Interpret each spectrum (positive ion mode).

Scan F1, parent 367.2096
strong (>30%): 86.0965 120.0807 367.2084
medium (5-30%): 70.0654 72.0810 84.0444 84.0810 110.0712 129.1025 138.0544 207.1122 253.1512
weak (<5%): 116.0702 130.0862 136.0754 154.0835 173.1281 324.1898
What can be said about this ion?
Low-mass fragments fit 130.0862 C6H12NO2+, 129.1025 C6H13N2O+, 120.0807 C8H10N+, 116.0702 C5H10NO2+, 110.0712 C5H8N3+, 86.0965 C5H12N+, 84.0810 C5H10N+, 84.0444 C4H6NO+, 72.0810 C4H10N+, 70.0654 C4H8N+. Often a marker: 120.0807 (phenylalanine immonium), 110.0712 (histidine immonium), 86.0965 (leucine or isoleucine immonium); isomers are possible. No confident formula. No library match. tR 175 s.

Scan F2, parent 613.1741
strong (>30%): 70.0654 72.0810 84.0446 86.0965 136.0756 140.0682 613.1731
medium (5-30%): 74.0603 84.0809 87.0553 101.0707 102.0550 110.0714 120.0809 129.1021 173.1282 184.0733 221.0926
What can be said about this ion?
Low-mass fragments fit 120.0809 C8H10N+, 110.0714 C5H8N3+, 102.0550 C4H8NO2+, 101.0707 C4H9N2O+, 87.0553 C3H7N2O+, 86.0965 C5H12N+, 84.0809 C5H10N+, 84.0446 C4H6NO+, 74.0603 C3H8NO+, 72.0810 C4H10N+, 70.0654 C4H8N+. Often a marker: 120.0809 (phenylalanine immonium), 110.0714 (histidine immonium), 84.0809 (lysine or pipecolate immonium); isomers are possible. No confident formula. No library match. tR 168 s.

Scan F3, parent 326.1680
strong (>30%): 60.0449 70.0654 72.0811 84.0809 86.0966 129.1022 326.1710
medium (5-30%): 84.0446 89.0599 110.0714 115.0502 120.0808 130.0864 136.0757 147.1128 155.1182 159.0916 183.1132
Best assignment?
C13H25N3NaO5+; most likely C13H25N3O5 as [M+Na]+. No structure assigned. Another ion of the same compound would help confirm this. Confidence 0.78. tR 134 s.
Peaks:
- m/z 60.0449 C2H6NO+
- m/z 70.0654 C4H8N+
- m/z 72.0811 C4H10N+
- m/z 84.0446 C4H6NO+
- m/z 84.0809 C5H10N+
- m/z 86.0966 C5H12N+
- m/z 89.0599 C4H9O2+
- m/z 110.0714 C5H8N3+
- m/z 115.0502 C4H7N2O2+
- m/z 120.0808 C8H10N+
- m/z 129.1022 C6H13N2O+
- m/z 130.0864 C6H12NO2+
- m/z 136.0757 C8H10NO+
- m/z 147.1128 C6H15N2O2+
- m/z 155.1182 C8H15N2O+
- m/z 159.0916 C10H11N2+
- m/z 183.1132 C9H15N2O2+
- m/z 326.1710 precursor

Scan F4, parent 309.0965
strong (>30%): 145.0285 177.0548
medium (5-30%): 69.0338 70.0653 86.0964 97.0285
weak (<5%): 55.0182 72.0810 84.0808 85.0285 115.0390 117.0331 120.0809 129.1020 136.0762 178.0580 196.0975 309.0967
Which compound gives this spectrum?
Precursor loses C5H8O4 to 177.0548. Low-mass fragments fit 97.0285 C5H5O2+, 86.0964 C5H12N+, 70.0653 C4H8N+, 69.0338 C4H5O+. No confident formula. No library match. tR 162 s.

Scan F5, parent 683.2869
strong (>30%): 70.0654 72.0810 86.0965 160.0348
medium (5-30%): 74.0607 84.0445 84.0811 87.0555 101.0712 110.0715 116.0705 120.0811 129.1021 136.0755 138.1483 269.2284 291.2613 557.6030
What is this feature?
Low-mass fragments fit 120.0811 C8H10N+, 116.0705 C5H10NO2+, 110.0715 C5H8N3+, 101.0712 C4H9N2O+, 87.0555 C3H7N2O+, 86.0965 C5H12N+, 84.0811 C5H10N+, 84.0445 C4H6NO+, 74.0607 C3H8NO+, 72.0810 C4H10N+, 70.0654 C4H8N+. Often a marker: 86.0965 (leucine or isoleucine immonium), 84.0445 (glutamate or glutamine fragment), 70.0654 (proline immonium); isomers are possible. No confident formula. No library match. tR 182 s.

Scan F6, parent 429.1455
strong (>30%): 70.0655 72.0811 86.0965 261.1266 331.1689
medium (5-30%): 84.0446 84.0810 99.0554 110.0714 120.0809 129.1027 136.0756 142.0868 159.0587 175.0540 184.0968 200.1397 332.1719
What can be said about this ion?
Ion formula probably C15H30N2O8PS+. Confidence 0.68. tR 172 s.
Peaks:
- m/z 70.0655 C4H8N+
- m/z 72.0811 C4H10N+
- m/z 84.0446 C4H6NO+
- m/z 84.0810 C5H10N+
- m/z 86.0965 C5H12N+
- m/z 99.0554 C4H7N2O+
- m/z 120.0809 C8H10N+
- m/z 129.1027 C6H13N2O+
- m/z 136.0756 C8H10NO+
- m/z 142.0868 C7H12NO2+
- m/z 159.0587 C6H11N2OS+
- m/z 184.0968 C9H14NO3+
- m/z 261.1266 C11H21N2O3S+
- m/z 331.1689 C15H27N2O4S+ loss of H3PO4
Candidates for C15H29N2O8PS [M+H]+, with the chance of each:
- butanoyl-4'-phosphopantetheine, CCCC(=O)SCCNC(=O)CCNC(=O)C(O)C(C)(C)COP(=O)(O)O 0.23
- not listed 0.77

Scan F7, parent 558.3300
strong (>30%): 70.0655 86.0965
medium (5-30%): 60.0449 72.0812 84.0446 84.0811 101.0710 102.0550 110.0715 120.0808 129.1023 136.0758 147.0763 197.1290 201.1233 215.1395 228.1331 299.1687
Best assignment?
Low-mass fragments fit 147.0763 C5H11N2O3+, 136.0758 C8H10NO+, 129.1023 C6H13N2O+, 120.0808 C8H10N+, 110.0715 C5H8N3+, 102.0550 C4H8NO2+, 101.0710 C4H9N2O+, 86.0965 C5H12N+, 84.0811 C5H10N+, 84.0446 C4H6NO+, 72.0812 C4H10N+, 70.0655 C4H8N+, 60.0449 C2H6NO+. Often a marker: 110.0715 (histidine immonium), 86.0965 (leucine or isoleucine immonium), 84.0811 (lysine or pipecolate immonium); isomers are possible. No confident formula. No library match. tR 151 s.

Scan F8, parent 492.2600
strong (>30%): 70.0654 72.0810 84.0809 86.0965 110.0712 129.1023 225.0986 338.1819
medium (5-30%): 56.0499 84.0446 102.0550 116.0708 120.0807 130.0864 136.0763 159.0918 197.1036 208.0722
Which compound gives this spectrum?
Low-mass fragments fit 159.0918 C10H11N2+, 136.0763 C8H10NO+, 130.0864 C6H12NO2+, 129.1023 C6H13N2O+, 120.0807 C8H10N+, 116.0708 C5H10NO2+, 110.0712 C5H8N3+, 102.0550 C4H8NO2+, 86.0965 C5H12N+, 84.0809 C5H10N+, 84.0446 C4H6NO+, 72.0810 C4H10N+, 70.0654 C4H8N+, 56.0499 C3H6N+. Often a marker: 120.0807 (phenylalanine immonium), 110.0712 (histidine immonium), 86.0965 (leucine or isoleucine immonium); isomers are possible. Tentative formulas, best first: C27H34N5O4+ 0.10. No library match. tR 149 s.

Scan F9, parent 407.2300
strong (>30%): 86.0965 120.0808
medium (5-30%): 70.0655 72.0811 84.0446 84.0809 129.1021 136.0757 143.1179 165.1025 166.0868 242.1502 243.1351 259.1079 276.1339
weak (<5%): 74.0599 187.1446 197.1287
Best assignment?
C20H31N4O5+; most likely C20H30N4O5 as [M+H]+. No structure assigned. Confidence 0.99. tR 181 s.
Peaks:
- m/z 70.0655 C4H8N+
- m/z 72.0811 C4H10N+
- m/z 84.0446 C4H6NO+
- m/z 84.0809 C5H10N+
- m/z 86.0965 C5H12N+
- m/z 120.0808 C8H10N+
- m/z 129.1021 C6H13N2O+
- m/z 136.0757 C8H10NO+
- m/z 143.1179 C7H15N2O+
- m/z 165.1025 C9H13N2O+
- m/z 166.0868 C9H12NO2+
- m/z 187.1446 C9H19N2O2+
- m/z 197.1287 C10H17N2O2+
- m/z 242.1502 C11H20N3O3+
- m/z 243.1351 C11H19N2O4+
- m/z 259.1079 C14H15N2O3+
- m/z 276.1339 C14H18N3O3+
Candidates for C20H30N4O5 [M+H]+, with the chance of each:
- Gln-Phe-Ile, CCC(C)C(NC(=O)C(Cc1ccccc1)NC(=O)C(N)CCC(N)=O)C(=O)O 0.15
- not listed 0.85

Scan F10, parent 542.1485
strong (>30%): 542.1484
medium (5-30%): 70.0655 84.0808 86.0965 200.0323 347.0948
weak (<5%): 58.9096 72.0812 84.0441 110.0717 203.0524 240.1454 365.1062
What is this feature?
Low-mass fragments fit 86.0965 C5H12N+, 84.0808 C5H10N+, 84.0441 C4H6NO+, 72.0812 C4H10N+, 70.0655 C4H8N+. Often a marker: 86.0965 (leucine or isoleucine immonium), 84.0808 (lysine or pipecolate immonium), 70.0655 (proline immonium); isomers are possible. Tentative formulas, best first: C27H28NO9S+ 0.20. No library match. tR 128 s.

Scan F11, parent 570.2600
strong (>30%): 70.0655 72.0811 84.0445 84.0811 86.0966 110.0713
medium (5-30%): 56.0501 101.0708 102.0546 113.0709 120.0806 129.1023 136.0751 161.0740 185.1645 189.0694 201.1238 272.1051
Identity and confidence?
Composition C25H40N5O8S+; not identified further. A better scan would help confirm this. Confidence 0.95. tR 157 s.
Peaks:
- m/z 56.0501 C3H6N+
- m/z 70.0655 C4H8N+
- m/z 72.0811 C4H10N+
- m/z 84.0445 C4H6NO+
- m/z 84.0811 C5H10N+
- m/z 86.0966 C5H12N+
- m/z 101.0708 C4H9N2O+
- m/z 102.0546 C4H8NO2+
- m/z 110.0713 C5H8N3+
- m/z 113.0709 C5H9N2O+
- m/z 120.0806 C8H10N+
- m/z 129.1023 C6H13N2O+
- m/z 136.0751 C8H10NO+
- m/z 161.0740 C6H13N2OS+
- m/z 185.1645 C10H21N2O+
- m/z 201.1238 C9H17N2O3+

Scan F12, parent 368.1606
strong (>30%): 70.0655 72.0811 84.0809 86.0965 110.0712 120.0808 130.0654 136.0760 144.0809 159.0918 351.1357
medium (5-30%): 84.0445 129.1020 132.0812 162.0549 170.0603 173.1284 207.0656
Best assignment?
Likely Tryptophyltyrosine, NC(Cc1c[nH]c2ccccc12)C(=O)NC(Cc1ccc(O)cc1)C(=O)O or a close isomer (C20H21N3O4, [M+H]+). Class: Carboxylic acids and derivatives. Confidence 0.71. tR 150 s.
Peaks:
- m/z 70.0655 C4H8N+
- m/z 72.0811 C4H10N+
- m/z 84.0445 C4H6NO+
- m/z 84.0809 C5H10N+
- m/z 86.0965 C5H12N+
- m/z 110.0712 C5H8N3+
- m/z 120.0808 C8H10N+
- m/z 129.1020 C6H13N2O+
- m/z 130.0654 C9H8N+
- m/z 132.0812 C9H10N+
- m/z 136.0760 C8H10NO+
- m/z 144.0809 C10H10N+
- m/z 159.0918 C10H11N2+
- m/z 162.0549 C9H8NO2+
- m/z 170.0603 C11H8NO+
- m/z 207.0656 C11H11O4+
- m/z 351.1357 C20H19N2O4+ loss of NH3
Candidates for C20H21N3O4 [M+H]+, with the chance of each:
- Tryptophyltyrosine, NC(Cc1c[nH]c2ccccc12)C(=O)NC(Cc1ccc(O)cc1)C(=O)O 0.71
- not listed 0.29

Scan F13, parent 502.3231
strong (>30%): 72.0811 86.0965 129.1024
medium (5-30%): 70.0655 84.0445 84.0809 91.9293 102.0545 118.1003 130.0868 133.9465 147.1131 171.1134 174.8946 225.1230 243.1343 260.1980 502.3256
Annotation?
Low-mass fragments fit 147.1131 C6H15N2O2+, 130.0868 C6H12NO2+, 129.1024 C6H13N2O+, 102.0545 C4H8NO2+, 86.0965 C5H12N+, 84.0809 C5H10N+, 84.0445 C4H6NO+, 72.0811 C4H10N+, 70.0655 C4H8N+. Often a marker: 86.0965 (leucine or isoleucine immonium), 84.0809 (lysine or pipecolate immonium), 84.0445 (glutamate or glutamine fragment); isomers are possible. Tentative formulas, best first: C23H44N5O7+ 0.15. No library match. tR 127 s.

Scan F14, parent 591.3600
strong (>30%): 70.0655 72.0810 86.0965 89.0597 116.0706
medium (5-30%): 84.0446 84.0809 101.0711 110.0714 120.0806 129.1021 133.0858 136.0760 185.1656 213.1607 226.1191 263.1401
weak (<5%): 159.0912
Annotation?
Low-mass fragments fit 136.0760 C8H10NO+, 120.0806 C8H10N+, 116.0706 C5H10NO2+, 110.0714 C5H8N3+, 101.0711 C4H9N2O+, 89.0597 C4H9O2+, 86.0965 C5H12N+, 84.0809 C5H10N+, 84.0446 C4H6NO+, 72.0810 C4H10N+, 70.0655 C4H8N+. Often a marker: 120.0806 (phenylalanine immonium), 110.0714 (histidine immonium), 89.0597 (polyethylene glycol unit); isomers are possible. No confident formula. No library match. tR 182 s.

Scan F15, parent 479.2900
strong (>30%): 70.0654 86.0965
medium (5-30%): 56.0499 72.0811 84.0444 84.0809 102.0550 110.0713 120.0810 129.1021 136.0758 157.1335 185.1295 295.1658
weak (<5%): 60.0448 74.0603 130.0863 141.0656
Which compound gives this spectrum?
Tentative formulas, best first: C29H39N2O4+ 0.59. If right, neutral C29H38N2O4, [M+H]+. Assuming C29H39N2O4+: fragment formulas: 295.1658 C15H23N2O4+, 185.1295 C9H17N2O2+, 157.1335 C8H17N2O+, 136.0758 C8H10NO+, 129.1021 C6H13N2O+, 120.0810 C8H10N+, 102.0550 C4H8NO2+, 86.0965 C5H12N+, 84.0809 C5H10N+, 84.0444 C4H6NO+, 72.0811 C4H10N+, 70.0654 C4H8N+, 56.0499 C3H6N+. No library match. tR 170 s.

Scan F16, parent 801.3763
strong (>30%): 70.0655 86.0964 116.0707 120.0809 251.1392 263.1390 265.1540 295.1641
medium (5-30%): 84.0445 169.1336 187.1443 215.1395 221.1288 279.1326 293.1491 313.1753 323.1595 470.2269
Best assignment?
Low-mass fragments fit 120.0809 C8H10N+, 116.0707 C5H10NO2+, 86.0964 C5H12N+, 84.0445 C4H6NO+, 70.0655 C4H8N+. Often a marker: 120.0809 (phenylalanine immonium), 86.0964 (leucine or isoleucine immonium), 70.0655 (proline immonium); isomers are possible. No confident formula. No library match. tR 174 s.

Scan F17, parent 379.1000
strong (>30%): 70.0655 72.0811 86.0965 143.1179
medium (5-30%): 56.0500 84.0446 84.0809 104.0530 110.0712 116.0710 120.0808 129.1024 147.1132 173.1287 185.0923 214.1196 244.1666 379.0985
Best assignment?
Low-mass fragments fit 173.1287 C8H17N2O2+, 147.1132 C6H15N2O2+, 129.1024 C6H13N2O+, 120.0808 C8H10N+, 116.0710 C5H10NO2+, 110.0712 C5H8N3+, 86.0965 C5H12N+, 84.0809 C5H10N+, 84.0446 C4H6NO+, 72.0811 C4H10N+, 70.0655 C4H8N+, 56.0500 C3H6N+. Often a marker: 120.0808 (phenylalanine immonium), 110.0712 (histidine immonium), 86.0965 (leucine or isoleucine immonium); isomers are possible. Tentative formulas, best first: C12H20N4O8P+ 0.10. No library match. tR 143 s.

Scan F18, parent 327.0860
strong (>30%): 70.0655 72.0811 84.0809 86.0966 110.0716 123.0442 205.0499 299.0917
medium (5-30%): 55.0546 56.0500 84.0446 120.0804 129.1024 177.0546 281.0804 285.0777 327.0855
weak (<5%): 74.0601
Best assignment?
Precursor loses CO to 299.0917. Low-mass fragments fit 129.1024 C6H13N2O+, 123.0442 C7H7O2+, 120.0804 C8H10N+, 86.0966 C5H12N+, 84.0809 C5H10N+, 84.0446 C4H6NO+, 72.0811 C4H10N+, 70.0655 C4H8N+, 56.0500 C3H6N+, 55.0546 C4H7+. Often a marker: 86.0966 (leucine or isoleucine immonium), 84.0809 (lysine or pipecolate immonium), 70.0655 (proline immonium); isomers are possible. No confident formula. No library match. tR 164 s.

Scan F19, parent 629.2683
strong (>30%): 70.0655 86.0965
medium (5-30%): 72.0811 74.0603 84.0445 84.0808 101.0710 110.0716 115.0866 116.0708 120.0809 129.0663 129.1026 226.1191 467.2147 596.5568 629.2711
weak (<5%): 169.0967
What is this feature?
Precursor loses C6H10O5 to 467.2147. Low-mass fragments fit 129.1026 C6H13N2O+, 129.0663 C5H9N2O2+, 120.0809 C8H10N+, 116.0708 C5H10NO2+, 115.0866 C5H11N2O+, 101.0710 C4H9N2O+, 86.0965 C5H12N+, 84.0808 C5H10N+, 84.0445 C4H6NO+, 74.0603 C3H8NO+, 72.0811 C4H10N+, 70.0655 C4H8N+. Often a marker: 120.0809 (phenylalanine immonium), 86.0965 (leucine or isoleucine immonium), 84.0445 (glutamate or glutamine fragment); isomers are possible. No confident formula. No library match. tR 172 s.

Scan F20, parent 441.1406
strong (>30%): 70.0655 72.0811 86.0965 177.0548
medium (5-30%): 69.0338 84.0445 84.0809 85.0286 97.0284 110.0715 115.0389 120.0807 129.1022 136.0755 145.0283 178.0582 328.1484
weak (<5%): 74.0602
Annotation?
Low-mass fragments fit 120.0807 C8H10N+, 115.0389 C5H7O3+, 110.0715 C5H8N3+, 97.0284 C5H5O2+, 86.0965 C5H12N+, 85.0286 C4H5O2+, 84.0809 C5H10N+, 84.0445 C4H6NO+, 72.0811 C4H10N+, 70.0655 C4H8N+, 69.0338 C4H5O+. Often a marker: 110.0715 (histidine immonium), 86.0965 (leucine or isoleucine immonium), 84.0809 (lysine or pipecolate immonium); isomers are possible. Tentative formulas, best first: C21H21N4O7+ 0.34. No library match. tR 133 s.

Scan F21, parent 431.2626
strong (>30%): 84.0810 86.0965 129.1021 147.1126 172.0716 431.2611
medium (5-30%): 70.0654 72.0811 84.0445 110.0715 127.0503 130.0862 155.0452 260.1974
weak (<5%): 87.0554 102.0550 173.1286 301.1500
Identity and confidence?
Low-mass fragments fit 172.0716 C6H10N3O3+, 155.0452 C6H7N2O3+, 147.1126 C6H15N2O2+, 127.0503 C5H7N2O2+, 110.0715 C5H8N3+, 86.0965 C5H12N+, 84.0810 C5H10N+, 84.0445 C4H6NO+, 72.0811 C4H10N+, 70.0654 C4H8N+. Often a marker: 86.0965 (leucine or isoleucine immonium), 84.0810 (lysine or pipecolate immonium), 70.0654 (proline immonium); isomers are possible. No confident formula. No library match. tR 128 s.

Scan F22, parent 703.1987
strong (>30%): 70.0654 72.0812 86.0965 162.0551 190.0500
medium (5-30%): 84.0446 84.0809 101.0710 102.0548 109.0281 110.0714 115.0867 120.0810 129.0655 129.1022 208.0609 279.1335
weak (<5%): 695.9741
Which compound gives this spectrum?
Low-mass fragments fit 129.0655 C5H9N2O2+, 120.0810 C8H10N+, 115.0867 C5H11N2O+, 110.0714 C5H8N3+, 102.0548 C4H8NO2+, 101.0710 C4H9N2O+, 86.0965 C5H12N+, 84.0809 C5H10N+, 84.0446 C4H6NO+, 72.0812 C4H10N+, 70.0654 C4H8N+. Often a marker: 120.0810 (phenylalanine immonium), 86.0965 (leucine or isoleucine immonium), 84.0446 (glutamate or glutamine fragment); isomers are possible. Tentative formulas, best first: C32H35N2O16+ 0.19. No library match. tR 188 s.

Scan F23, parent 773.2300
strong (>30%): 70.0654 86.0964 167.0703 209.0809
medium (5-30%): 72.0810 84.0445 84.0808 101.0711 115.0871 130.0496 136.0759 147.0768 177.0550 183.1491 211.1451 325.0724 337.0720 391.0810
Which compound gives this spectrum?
Low-mass fragments fit 147.0768 C5H11N2O3+, 136.0759 C8H10NO+, 130.0496 C5H8NO3+, 115.0871 C5H11N2O+, 101.0711 C4H9N2O+, 86.0964 C5H12N+, 84.0808 C5H10N+, 84.0445 C4H6NO+, 72.0810 C4H10N+, 70.0654 C4H8N+. Often a marker: 86.0964 (leucine or isoleucine immonium), 84.0445 (glutamate or glutamine fragment), 70.0654 (proline immonium); isomers are possible. No confident formula. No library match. tR 190 s.

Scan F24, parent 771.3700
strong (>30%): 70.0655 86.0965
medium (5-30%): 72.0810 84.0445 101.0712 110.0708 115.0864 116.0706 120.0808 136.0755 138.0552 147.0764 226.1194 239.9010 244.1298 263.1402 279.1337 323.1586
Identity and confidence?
Ion formula probably C33H55N8O11S+. Another ion of the same compound would help confirm this. Confidence 0.78. tR 176 s.
Peaks:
- m/z 70.0655 C4H8N+
- m/z 72.0810 C4H10N+
- m/z 84.0445 C4H6NO+
- m/z 86.0965 C5H12N+
- m/z 101.0712 C4H9N2O+
- m/z 110.0708 C5H8N3+
- m/z 115.0864 C5H11N2O+
- m/z 116.0706 C5H10NO2+
- m/z 120.0808 C8H10N+
- m/z 136.0755 C8H10NO+
- m/z 138.0552 C7H8NO2+
- m/z 147.0764 C5H11N2O3+
- m/z 226.1194 C10H16N3O3+

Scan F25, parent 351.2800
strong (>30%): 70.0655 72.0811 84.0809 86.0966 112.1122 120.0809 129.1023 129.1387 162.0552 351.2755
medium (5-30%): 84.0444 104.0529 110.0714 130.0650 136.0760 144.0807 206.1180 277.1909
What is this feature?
Low-mass fragments fit 144.0807 C10H10N+, 136.0760 C8H10NO+, 130.0650 C9H8N+, 129.1387 C7H17N2+, 129.1023 C6H13N2O+, 120.0809 C8H10N+, 112.1122 C7H14N+, 110.0714 C5H8N3+, 86.0966 C5H12N+, 84.0809 C5H10N+, 84.0444 C4H6NO+, 72.0811 C4H10N+, 70.0655 C4H8N+. Often a marker: 136.0760 (tyrosine immonium), 120.0809 (phenylalanine immonium), 110.0714 (histidine immonium); isomers are possible. Tentative formulas, best first: C24H35N2+ 0.17. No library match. tR 151 s.

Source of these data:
Source: Mus musculus
Acquired on: Q Exactive
Extract: methanol-water (1:1)
Material: stomach
Method: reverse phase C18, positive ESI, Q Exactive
Project: ABX 3D Mouse Plates 1-16
